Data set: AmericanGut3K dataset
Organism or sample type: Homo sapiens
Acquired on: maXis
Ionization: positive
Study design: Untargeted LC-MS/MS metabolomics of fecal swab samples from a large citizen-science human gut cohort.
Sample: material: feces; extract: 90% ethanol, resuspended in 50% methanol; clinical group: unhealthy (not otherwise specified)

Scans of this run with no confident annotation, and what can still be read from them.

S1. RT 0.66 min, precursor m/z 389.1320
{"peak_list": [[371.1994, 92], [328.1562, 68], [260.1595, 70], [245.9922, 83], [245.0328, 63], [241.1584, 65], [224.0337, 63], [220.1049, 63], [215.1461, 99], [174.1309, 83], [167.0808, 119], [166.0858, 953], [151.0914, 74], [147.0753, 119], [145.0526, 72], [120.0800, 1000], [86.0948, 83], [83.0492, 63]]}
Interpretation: By mass alone: 147.0753 C5H11N2O3+, 120.0800 C8H10N+, 83.0492 C5H7O+. Commonly read as 120.0800 (phenylalanine immonium), though other structures fit.

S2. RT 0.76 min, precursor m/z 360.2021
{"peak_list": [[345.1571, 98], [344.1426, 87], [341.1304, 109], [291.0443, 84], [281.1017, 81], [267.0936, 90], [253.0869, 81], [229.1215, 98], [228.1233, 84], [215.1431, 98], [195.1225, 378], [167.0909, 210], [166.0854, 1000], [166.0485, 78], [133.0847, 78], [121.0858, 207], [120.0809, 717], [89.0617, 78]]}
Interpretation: Formula candidates: C17H30NO7+ 0.54. Under C17H30NO7+: main product ions: 229.1215 C15H17O2+, 228.1233 C11H18NO4+, 215.1431 C15H19O+, 195.1225 C8H19O5+, 166.0854 C9H12NO2+, 166.0485 C8H8NO3+, 133.0847 C6H13O3+.

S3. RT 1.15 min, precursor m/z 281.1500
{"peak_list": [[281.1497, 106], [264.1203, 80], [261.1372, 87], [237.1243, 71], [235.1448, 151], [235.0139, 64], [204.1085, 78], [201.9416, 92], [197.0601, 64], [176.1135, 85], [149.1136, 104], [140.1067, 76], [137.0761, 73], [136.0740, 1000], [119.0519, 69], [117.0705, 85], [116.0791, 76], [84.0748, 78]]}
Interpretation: Likely formula C14H20N2O4 ([M+H]+, ion C14H21N2O4+).

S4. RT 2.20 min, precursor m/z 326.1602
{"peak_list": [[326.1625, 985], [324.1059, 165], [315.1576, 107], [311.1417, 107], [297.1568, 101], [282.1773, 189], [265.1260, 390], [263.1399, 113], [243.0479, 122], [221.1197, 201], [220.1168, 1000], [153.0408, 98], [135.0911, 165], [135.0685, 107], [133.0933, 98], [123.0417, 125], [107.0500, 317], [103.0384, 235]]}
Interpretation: By mass alone: 135.0911 C8H11N2+, 103.0384 C4H7O3+.

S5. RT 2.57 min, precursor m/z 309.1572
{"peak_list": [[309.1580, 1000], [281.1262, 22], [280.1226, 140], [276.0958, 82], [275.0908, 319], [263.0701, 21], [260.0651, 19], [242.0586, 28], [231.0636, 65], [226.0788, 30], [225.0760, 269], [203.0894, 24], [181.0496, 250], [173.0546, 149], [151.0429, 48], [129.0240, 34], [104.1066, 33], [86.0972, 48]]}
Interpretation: By mass alone: 104.1066 C5H14NO+.

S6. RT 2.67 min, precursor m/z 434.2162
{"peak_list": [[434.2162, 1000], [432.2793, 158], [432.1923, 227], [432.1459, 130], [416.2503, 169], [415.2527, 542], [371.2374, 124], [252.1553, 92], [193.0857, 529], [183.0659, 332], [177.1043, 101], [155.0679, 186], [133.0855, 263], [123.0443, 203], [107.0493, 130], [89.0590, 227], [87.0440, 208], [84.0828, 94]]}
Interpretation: By mass alone: 133.0855 C6H13O3+, 123.0443 C7H7O2+, 107.0493 C7H7O+, 89.0590 C4H9O2+, 87.0440 C4H7O2+. Commonly read as 133.0855 (polyethylene glycol unit), 89.0590 (polyethylene glycol unit), though other structures fit.

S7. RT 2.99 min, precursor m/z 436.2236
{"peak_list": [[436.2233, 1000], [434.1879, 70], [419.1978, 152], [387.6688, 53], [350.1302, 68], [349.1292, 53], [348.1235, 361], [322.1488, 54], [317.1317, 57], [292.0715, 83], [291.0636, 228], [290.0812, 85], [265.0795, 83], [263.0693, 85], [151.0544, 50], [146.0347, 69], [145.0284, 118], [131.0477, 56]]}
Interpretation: Best ion formula, uncertain: C25H30N3O4+.

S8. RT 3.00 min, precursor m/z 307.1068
{"peak_list": [[307.1064, 1000, "precursor"], [262.1041, 151], [261.1009, 943, "C17H13N2O+ loss of CH2O2"], [167.0613, 82], [164.0701, 63, "C9H10NO2+"], [146.0580, 38], [136.0746, 41, "C8H10NO+"]]}
Interpretation: Likely formula C18H14N2O3 ([M+H]+, ion C18H15N2O3+).

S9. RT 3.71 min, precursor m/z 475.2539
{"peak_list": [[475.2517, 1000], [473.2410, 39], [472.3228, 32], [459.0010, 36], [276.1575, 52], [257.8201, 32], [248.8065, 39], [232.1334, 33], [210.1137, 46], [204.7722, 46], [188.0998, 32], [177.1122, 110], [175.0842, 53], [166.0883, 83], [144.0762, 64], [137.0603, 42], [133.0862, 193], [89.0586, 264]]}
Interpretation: By mass alone: 144.0762 C5H10N3O2+, 133.0862 C6H13O3+. Commonly read as 133.0862 (polyethylene glycol unit), though other structures fit.

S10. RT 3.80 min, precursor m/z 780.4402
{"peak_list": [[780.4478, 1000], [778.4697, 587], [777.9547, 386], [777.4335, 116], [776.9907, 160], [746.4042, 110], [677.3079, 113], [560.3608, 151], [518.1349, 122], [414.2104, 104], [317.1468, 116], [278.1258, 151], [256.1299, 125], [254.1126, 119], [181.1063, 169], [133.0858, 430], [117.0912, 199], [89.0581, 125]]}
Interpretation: By mass alone: 133.0858 C6H13O3+, 117.0912 C6H13O2+. Commonly read as 133.0858 (polyethylene glycol unit), though other structures fit.

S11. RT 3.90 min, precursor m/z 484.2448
{"peak_list": [[484.2441, 382, "precursor"], [482.3224, 84], [481.2657, 112], [472.7395, 57], [360.1644, 60], [359.1585, 1000, "C19H23N2O5+"], [337.2096, 74, "C18H29N2O4+"], [332.1682, 62], [331.1670, 242], [285.1549, 67], [271.1477, 142, "C21H19+"], [258.1363, 103, "C15H18N2O2+•"], [219.1197, 60], [176.0703, 61, "C10H10NO2+"], [152.0727, 60], [133.0825, 68], [126.0910, 71, "C7H12NO+"], [124.0758, 55, "C7H10NO+"]]}
Interpretation: Best ion formula, uncertain: C26H34N3O6+. A better scan would help confirm this.

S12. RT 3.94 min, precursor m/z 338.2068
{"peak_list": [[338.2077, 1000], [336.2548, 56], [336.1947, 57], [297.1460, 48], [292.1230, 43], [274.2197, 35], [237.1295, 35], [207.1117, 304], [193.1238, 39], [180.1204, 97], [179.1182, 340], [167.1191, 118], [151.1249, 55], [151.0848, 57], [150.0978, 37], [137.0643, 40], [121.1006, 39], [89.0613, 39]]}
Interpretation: Best ion formula, uncertain: C17H28N3O4+.

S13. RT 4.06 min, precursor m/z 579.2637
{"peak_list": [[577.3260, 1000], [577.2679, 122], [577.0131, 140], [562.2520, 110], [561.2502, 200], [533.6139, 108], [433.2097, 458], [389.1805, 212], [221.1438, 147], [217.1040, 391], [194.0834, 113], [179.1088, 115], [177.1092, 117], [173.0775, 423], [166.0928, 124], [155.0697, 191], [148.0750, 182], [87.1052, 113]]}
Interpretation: Best ion formula, uncertain: C26H43O14+. A better scan would help confirm this. Much of the strong signal is not assigned to this ion.

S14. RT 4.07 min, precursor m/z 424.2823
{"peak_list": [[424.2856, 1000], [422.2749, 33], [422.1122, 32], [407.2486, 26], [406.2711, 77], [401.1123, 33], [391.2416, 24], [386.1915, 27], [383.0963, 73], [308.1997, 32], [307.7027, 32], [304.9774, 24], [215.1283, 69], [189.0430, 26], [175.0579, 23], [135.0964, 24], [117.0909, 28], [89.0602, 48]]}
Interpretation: Neutral losses: H2O to 406.2711. By mass alone: 117.0909 C6H13O2+, 89.0602 C4H9O2+. Commonly read as 89.0602 (polyethylene glycol unit), though other structures fit.

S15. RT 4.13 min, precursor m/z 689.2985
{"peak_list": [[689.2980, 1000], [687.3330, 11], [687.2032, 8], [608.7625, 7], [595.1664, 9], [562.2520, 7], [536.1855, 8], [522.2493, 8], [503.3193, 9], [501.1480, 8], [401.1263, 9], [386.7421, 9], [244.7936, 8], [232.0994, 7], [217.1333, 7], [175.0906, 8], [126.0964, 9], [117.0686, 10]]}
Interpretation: The ion is C30H50NaO16+. Another ion of the same compound would help confirm this.

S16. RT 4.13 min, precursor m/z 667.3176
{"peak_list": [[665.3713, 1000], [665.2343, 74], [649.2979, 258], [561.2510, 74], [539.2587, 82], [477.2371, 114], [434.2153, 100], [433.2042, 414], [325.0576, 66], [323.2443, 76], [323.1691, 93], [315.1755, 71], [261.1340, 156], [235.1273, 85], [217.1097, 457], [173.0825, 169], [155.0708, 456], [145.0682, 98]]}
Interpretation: The ion is C30H51O16+. A better scan would help confirm this.

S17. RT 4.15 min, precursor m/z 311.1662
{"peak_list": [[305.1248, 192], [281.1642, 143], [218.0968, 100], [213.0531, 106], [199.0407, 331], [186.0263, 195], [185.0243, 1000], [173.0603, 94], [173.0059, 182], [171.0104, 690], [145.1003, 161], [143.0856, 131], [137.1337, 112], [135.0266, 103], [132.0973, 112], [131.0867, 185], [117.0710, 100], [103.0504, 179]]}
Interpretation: Best ion formula, uncertain: C17H27O3S+. A better scan would help confirm this.

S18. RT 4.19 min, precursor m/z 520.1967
{"peak_list": [[520.1962, 73, "precursor"], [518.3453, 188], [518.2888, 96], [472.3356, 104], [472.2570, 96], [340.1245, 420], [339.1227, 1000, "C20H19O5+"], [321.1135, 163, "C23H15NO+•"], [307.0952, 120, "C19H15O4+"], [289.0816, 133], [279.1002, 87, "C18H15O3+"], [261.0862, 79], [215.0718, 185, "C16H9N+•"], [187.0749, 96, "C12H11O2+"], [169.1126, 74], [137.0923, 71], [137.0579, 363], [131.0861, 88, "C10H11+"]]}
Interpretation: Best ion formula, uncertain: C29H30NO8+.

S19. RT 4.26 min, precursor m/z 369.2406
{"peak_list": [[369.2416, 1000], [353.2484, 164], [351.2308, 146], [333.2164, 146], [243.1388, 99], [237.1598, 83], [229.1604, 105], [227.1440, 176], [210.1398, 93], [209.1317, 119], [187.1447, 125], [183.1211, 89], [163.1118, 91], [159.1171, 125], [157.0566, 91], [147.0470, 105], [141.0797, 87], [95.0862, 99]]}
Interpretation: The ion is C24H33O3+. A better scan would help confirm this.

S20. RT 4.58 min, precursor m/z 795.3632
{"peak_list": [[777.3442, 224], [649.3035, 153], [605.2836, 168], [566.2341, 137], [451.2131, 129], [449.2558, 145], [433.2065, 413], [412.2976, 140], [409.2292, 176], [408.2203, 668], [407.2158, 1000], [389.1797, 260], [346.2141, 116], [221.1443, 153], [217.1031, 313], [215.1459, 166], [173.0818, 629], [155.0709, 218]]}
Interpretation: Neutral losses: C6H10O4 to 649.3035.

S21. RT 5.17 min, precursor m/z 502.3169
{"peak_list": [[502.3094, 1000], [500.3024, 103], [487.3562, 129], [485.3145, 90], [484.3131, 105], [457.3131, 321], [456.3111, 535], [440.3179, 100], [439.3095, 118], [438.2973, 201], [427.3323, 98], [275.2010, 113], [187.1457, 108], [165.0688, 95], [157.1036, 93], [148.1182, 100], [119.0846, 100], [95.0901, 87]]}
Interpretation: Neutral losses: CH2O2 to 456.3111. By mass alone: 119.0846 C9H11+.

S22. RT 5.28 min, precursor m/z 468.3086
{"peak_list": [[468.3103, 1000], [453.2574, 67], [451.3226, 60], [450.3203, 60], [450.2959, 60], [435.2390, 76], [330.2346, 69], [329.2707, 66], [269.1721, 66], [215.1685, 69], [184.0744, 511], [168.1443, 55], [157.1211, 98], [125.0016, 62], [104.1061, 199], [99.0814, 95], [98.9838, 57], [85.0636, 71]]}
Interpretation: Neutral losses: H2O to 450.2959. By mass alone: 104.1061 C5H14NO+. Commonly read as 104.1061 (choline), though other structures fit.

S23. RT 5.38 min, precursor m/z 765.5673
{"peak_list": [[375.2865, 204, "C24H39O3+"], [374.2760, 176], [373.2719, 387, "C24H37O3+"], [371.2574, 121, "C24H35O3+"], [359.2817, 60], [358.2847, 274, "C24H38O2+•"], [357.2780, 1000, "C24H37O2+"], [356.2687, 167, "C24H36O2+•"], [355.2618, 400, "C24H35O2+"], [339.2647, 89], [338.2580, 77], [337.2538, 126], [335.2339, 89], [247.1705, 52], [213.1651, 90], [175.1484, 102, "C13H19+"], [173.1317, 61, "C13H17+"], [163.1464, 61]]}
Interpretation: Likely formula C48H76O7 ([M+H]+, ion C48H77O7+).
Possible structures (probability): CC(CCC(=O)OC1CCC2(C)C(C1)CC(O)C1C2CCC2(C)C(C(C)CCC(=O)O)CCC12)C1CCC2C3C(=O)CC4CC(O)CCC4(C)C3CCC12C as [M+H]+, p=26%; CC(CCC(=O)O)C1CCC2C3C(O)CC4CC(OC(=O)CCC(C)C5CCC6C7C(O)CC8CC(O)CCC8(C)C7CC(O)C56C)CCC4(C)C3CCC12C as [M+H-H2O]+, p=9%; CC(CCC(=O)OC1CCC2(C)C(CCC3C2CC(O)C2(C)C(C(C)CCC(=O)O)CCC32)C1)C1CCC2C3CCC4CC(O)CCC4(C)C3CC(=O)C12C as [M+H]+, p=4%; CC(CCC(=O)O)C1CCC2C3C(O)CC4CC(OC(=O)CCC(C)C5CCC6C7CCC8CC(O)CCC8(C)C7CC(=O)C56C)CCC4(C)C3CCC12C as [M+H]+ (in silico), p=3%; none of these, p=58%

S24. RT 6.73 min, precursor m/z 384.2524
{"peak_list": [[384.2532, 1000, "precursor"], [382.3366, 39], [283.1744, 69], [282.2842, 48], [203.1046, 52], [175.0726, 46], [162.0626, 40], [161.0571, 46], [159.0418, 56], [147.0853, 44], [137.1355, 74], [136.0493, 93], [135.1192, 44], [135.0435, 481, "C8H7O2+"], [131.0508, 58], [123.1196, 58], [97.0654, 36, "C6H9O+"], [86.0961, 77, "C5H12N+"]]}
Interpretation: [M+H]+ of C24H33NO3; a weak lead is guineensine, CC(C)CNC(=O)C=CC=CCCCCCCC=Cc1ccc2c(c1)OCO2 or something close to it.
Possible structures for C24H33NO3 [M+H]+ (probability): guineensine, CC(C)CNC(=O)C=CC=CCCCCCCC=Cc1ccc2c(c1)OCO2, p=26%; none of these, p=74%

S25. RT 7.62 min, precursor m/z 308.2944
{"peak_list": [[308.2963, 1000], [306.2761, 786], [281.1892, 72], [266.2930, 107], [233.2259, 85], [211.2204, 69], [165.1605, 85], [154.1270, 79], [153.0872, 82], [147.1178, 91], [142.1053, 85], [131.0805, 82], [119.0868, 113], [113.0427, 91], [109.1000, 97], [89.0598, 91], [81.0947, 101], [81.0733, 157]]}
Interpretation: By mass alone: 89.0598 C4H9O2+.
